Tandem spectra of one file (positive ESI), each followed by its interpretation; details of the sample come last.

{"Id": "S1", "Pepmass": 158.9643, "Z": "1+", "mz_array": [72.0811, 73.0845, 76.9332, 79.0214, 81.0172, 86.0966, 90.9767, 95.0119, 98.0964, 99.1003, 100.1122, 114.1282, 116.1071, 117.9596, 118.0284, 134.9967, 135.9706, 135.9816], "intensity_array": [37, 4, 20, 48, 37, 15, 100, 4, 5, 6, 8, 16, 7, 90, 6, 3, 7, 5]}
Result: Not annotated. Observed at 2.6 min.

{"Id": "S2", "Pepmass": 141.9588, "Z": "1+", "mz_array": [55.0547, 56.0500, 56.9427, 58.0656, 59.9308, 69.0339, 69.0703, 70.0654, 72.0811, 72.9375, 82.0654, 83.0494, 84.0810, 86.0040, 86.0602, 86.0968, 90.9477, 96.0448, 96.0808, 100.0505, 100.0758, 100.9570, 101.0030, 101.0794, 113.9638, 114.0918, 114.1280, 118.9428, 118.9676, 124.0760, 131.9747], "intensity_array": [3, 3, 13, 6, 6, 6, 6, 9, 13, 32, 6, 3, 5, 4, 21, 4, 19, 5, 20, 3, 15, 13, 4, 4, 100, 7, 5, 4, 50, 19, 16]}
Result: Likely chromium adduct ion: CrC2H4NO3+. Observed at 3.6 min.

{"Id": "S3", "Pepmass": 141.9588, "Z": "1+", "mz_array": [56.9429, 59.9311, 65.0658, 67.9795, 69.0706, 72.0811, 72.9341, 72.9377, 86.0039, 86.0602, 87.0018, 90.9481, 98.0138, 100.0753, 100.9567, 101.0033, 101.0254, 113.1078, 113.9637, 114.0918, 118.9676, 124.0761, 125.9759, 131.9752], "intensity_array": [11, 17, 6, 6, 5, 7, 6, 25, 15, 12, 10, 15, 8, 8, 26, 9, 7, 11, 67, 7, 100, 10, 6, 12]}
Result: Reads as inorganic or metal-containing ion. Observed at 14.5 min.

{"Id": "S4", "Pepmass": 240.2442, "Z": "1+", "mz_array": [70.0655, 72.0812, 96.0809, 100.1122, 126.1279, 141.1385, 167.1545, 169.1699, 195.1230, 240.2438], "intensity_array": [4, 4, 19, 100, 33, 4, 47, 3, 2, 50], "annotation": ["", "C4H10N+", "C6H10N+", "C6H14N+", "C8H16N+", "", "C10H19N2+", "", "", "C14H30N3+ (precursor)"]}
Result: C14H30N3+; most likely C14H29N3 as [M+H]+. No structure assigned. Observed at 0.6 min.

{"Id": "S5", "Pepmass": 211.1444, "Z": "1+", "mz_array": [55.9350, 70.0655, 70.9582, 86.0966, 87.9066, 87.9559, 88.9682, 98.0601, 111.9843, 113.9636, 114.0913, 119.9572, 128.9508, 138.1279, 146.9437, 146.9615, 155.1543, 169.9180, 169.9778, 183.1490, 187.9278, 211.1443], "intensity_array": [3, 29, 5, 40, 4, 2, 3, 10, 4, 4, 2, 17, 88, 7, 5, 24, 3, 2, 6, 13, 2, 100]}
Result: C11H19N2O2+; most likely C11H18N2O2 as [M+H]+. No structure assigned. Observed at 2.8 min.

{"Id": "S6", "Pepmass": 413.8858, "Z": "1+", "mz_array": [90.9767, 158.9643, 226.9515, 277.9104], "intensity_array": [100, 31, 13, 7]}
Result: Reads as inorganic or metal-containing ion. Observed at 2.5 min.

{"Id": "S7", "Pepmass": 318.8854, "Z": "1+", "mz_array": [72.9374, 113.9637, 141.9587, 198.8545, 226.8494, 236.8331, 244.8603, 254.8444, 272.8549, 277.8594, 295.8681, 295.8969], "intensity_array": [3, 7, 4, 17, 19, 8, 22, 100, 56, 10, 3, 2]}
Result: Reads as inorganic or metal-containing ion. Observed at 2.8 min.

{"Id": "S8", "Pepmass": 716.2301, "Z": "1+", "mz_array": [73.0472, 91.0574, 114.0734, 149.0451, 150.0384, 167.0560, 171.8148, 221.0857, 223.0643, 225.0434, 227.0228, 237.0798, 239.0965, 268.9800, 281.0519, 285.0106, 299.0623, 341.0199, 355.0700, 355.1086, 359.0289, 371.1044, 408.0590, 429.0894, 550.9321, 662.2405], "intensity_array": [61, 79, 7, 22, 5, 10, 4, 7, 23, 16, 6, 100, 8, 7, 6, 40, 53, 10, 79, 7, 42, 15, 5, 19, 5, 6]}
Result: Reads as siloxane background ion. Observed at 2.2 min.

{"Id": "S9", "Pepmass": 526.4322, "Z": "1+", "mz_array": [87.0443, 89.0599, 133.0861, 177.1122, 195.1241, 239.1491, 283.1756, 327.2015, 327.2370], "intensity_array": [3, 100, 62, 13, 2, 3, 3, 26, 2], "annotation": ["", "", "", "", "", "", "", "C14H31O8+", ""]}
Result: C27H60NO8+; most likely C27H56O8 as [M+NH4]+. No structure assigned. Class: Organooxygen compounds. Observed at 11.6 min.
Possible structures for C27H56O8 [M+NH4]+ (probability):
  CCCCCCCCCCCCCOCCOCCOCCOCCOCCOCCOCCO, p=0.18
  CCCCCCCCCCCC(C)OCCOCCOCCOCCOCCOCCOCCO (in silico), p=0.06
  something else, p=0.76

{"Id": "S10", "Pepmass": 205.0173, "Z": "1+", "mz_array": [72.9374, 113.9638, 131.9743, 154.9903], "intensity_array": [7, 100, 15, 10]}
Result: Reads as inorganic or metal-containing ion. Observed at 2.6 min.

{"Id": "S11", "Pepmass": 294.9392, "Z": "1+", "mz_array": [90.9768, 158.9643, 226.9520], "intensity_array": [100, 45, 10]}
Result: Reads as inorganic or metal-containing ion. Observed at 2.6 min.

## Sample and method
Instrument: Q Exactive
Study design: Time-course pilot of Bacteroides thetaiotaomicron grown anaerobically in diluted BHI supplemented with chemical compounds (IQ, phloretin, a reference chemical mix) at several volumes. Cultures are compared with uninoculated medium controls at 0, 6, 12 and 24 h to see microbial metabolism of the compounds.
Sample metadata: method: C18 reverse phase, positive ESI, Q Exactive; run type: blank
Study: Bacteroides thetaiotaomicron
